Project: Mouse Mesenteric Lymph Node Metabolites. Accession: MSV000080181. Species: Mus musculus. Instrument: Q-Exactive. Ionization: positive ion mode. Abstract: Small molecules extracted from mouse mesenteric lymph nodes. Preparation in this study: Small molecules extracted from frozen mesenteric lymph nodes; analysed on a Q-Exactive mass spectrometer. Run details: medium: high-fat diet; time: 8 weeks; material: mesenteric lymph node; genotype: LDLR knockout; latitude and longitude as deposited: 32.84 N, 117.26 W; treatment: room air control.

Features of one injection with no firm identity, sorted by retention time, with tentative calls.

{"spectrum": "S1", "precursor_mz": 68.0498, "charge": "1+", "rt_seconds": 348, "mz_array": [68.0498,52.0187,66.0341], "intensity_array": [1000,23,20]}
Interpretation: C4H6N+; most likely C4H5N as [M+H]+. No structure assigned.
Peak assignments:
52.0187 C3H2N+
68.0498 C4H6N+ precursor
Possible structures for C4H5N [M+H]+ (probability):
24% Pyrrole, c1cc[nH]c1
76% none of these

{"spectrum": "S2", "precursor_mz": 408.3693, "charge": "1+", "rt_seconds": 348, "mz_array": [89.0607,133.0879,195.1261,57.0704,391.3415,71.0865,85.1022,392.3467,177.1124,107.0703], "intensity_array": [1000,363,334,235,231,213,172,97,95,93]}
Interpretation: Tentatively 2-[2-[2-(2-tetradecoxyethoxy)ethoxy]ethoxy]ethanol, CCCCCCCCCCCCCCOCCOCCOCCOCCO or a related isomer (C22H46O5, [M+NH4]+). Class: Organooxygen compounds.
Peak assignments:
57.0704 C4H9+
71.0865 C5H11+
85.1022 C6H13+
107.0703 C4H11O3+
391.3415 C22H47O5+
Possible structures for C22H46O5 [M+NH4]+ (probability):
69% 2-[2-[2-(2-tetradecoxyethoxy)ethoxy]ethoxy]ethanol, CCCCCCCCCCCCCCOCCOCCOCCOCCO
31% none of these

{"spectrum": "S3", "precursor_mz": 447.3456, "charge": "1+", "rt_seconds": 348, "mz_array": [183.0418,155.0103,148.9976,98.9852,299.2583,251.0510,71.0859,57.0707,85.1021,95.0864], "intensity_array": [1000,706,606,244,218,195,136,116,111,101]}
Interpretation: Best ion formula, uncertain: C28H47O4+. This scan alone may not settle the call. Much of the strong signal is not assigned to this ion.

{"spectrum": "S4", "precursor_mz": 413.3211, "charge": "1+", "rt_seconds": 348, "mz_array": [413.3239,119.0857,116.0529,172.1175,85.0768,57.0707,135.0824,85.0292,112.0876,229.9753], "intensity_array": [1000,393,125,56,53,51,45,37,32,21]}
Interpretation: Tentatively 2-[2-[2-(2-tetradecoxyethoxy)ethoxy]ethoxy]ethanol, CCCCCCCCCCCCCCOCCOCCOCCOCCO or a related isomer (C22H46O5, [M+Na]+). Another ion of the same compound would help confirm this.
Peak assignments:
57.0707 C4H9+
85.0292 C4H5O2+
119.0857 C9H11+
413.3239 C22H46NaO5+ precursor

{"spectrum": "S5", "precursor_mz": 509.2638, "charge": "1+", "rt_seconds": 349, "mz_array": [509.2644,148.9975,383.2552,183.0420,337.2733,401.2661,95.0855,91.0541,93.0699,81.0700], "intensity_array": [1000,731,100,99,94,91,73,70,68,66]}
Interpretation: C25H43NaO7P+; most likely C25H43O7P as [M+Na]+. No structure assigned.
Peak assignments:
81.0700 C6H9+
91.0541 C7H7+
93.0699 C7H9+
95.0855 C7H11+
148.9975 C2H7NaO4P+
509.2644 C25H43NaO7P+ precursor
Possible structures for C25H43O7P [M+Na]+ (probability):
16% CCCCCC=CCC=CCC=CCC=CCCCC(=O)OCC(O)COP(=O)(O)OCC (in silico)
84% none of these

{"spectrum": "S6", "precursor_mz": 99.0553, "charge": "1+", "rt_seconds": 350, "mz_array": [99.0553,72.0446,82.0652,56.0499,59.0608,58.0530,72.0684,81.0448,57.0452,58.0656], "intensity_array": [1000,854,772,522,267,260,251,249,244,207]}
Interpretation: C4H7N2O+; most likely C4H6N2O as [M+H]+. No structure assigned.
Peak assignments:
56.0499 C3H6N+
57.0452 C2H5N2+
72.0446 C3H6NO+
81.0448 C4H5N2+
99.0553 C4H7N2O+ precursor

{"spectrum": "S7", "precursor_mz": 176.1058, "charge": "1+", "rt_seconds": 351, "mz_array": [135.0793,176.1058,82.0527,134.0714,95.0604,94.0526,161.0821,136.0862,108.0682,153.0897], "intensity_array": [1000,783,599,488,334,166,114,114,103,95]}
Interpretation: Best ion formula, uncertain: C9H15NNaO+. Another ion of the same compound would help confirm this.

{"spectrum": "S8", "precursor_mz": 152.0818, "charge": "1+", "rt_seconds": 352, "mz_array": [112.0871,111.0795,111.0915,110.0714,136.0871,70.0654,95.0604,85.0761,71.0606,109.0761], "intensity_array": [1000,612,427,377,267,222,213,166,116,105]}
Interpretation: C7H10N3O+; most likely C7H9N3O as [M+H]+. No structure assigned.
Peak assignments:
70.0654 C4H8N+
71.0606 C3H7N2+
85.0761 C4H9N2+
95.0604 C5H7N2+
109.0761 C6H9N2+
110.0714 C5H8N3+

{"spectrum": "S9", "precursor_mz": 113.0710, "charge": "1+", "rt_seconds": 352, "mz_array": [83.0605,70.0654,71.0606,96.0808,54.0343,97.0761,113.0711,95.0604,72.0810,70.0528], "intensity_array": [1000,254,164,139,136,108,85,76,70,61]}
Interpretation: C5H9N2O+; most likely C5H8N2O as [M+H]+. No structure assigned.
Peak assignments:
54.0343 C3H4N+
70.0654 C4H8N+
71.0606 C3H7N2+
83.0605 C4H7N2+
95.0604 C5H7N2+
113.0711 C5H9N2O+ precursor

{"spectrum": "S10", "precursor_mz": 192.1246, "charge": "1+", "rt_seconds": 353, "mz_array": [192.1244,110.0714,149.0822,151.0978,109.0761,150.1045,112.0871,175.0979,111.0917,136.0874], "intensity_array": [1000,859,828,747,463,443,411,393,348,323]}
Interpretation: Best ion formula, uncertain: C9H14N5+.
Peak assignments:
109.0761 C6H9N2+
110.0714 C5H8N3+
111.0917 C6H11N2+
112.0871 C5H10N3+
136.0874 C7H10N3+
149.0822 C7H9N4+
151.0978 C7H11N4+
175.0979 C9H11N4+
192.1244 C9H14N5+ precursor

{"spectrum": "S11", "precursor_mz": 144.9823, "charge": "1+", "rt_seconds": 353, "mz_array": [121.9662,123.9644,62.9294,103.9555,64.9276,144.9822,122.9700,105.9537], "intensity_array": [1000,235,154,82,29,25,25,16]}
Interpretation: Reads as inorganic or metal-containing ion.

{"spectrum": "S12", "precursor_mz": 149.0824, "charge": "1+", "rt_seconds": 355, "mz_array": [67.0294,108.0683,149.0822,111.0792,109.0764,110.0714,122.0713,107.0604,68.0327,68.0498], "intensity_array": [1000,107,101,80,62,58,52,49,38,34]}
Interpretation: C7H9N4+; most likely C7H8N4 as [M+H]+. No structure assigned.
Peak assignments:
67.0294 C3H3N2+
107.0604 C6H7N2+
109.0764 C6H9N2+
110.0714 C5H8N3+
122.0713 C6H8N3+
149.0822 C7H9N4+ precursor
Possible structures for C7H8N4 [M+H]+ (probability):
22% (2,6-dimethylpyrimidin-4-yl)cyanamide, Cc1cc(NC#N)nc(C)n1
14% (4,6-Dimethylpyrimidin-2-yl)cyanamide, Cc1cc(C)nc(NC#N)n1
10% 5,7-dimethyl-[1,2,4]triazolo[1,5-a]pyrimidine, Cc1cc(C)n2ncnc2n1
54% none of these

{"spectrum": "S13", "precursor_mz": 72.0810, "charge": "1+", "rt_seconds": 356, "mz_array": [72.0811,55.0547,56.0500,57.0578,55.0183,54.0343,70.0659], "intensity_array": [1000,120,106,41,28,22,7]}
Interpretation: C4H10N+; most likely C4H9N as [M+H]+. No structure assigned.
Peak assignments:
55.0547 C4H7+
56.0500 C3H6N+
72.0811 C4H10N+ precursor
Possible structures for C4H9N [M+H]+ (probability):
26% Pyrrolidine, C1CCNC1
8% 3-Buten-1-amine, C=CCCN
3% cyclopropyl(methanidyl)azanium, [CH2-][NH2+]C1CC1
63% none of these

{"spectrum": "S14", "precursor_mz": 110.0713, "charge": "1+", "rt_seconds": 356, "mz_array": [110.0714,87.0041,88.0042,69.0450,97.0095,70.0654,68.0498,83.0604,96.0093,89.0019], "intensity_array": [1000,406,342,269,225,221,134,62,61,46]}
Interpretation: The ion is C5H8N3+. This scan alone may not settle the call.

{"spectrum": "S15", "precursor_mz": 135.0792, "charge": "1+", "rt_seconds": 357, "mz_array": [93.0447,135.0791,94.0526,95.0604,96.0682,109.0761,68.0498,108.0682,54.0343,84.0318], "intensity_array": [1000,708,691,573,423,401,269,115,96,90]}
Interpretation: Mass differences fit HCN to 108.0682. Small ions: 95.0604 C5H7N2+, 68.0498 C4H6N+.
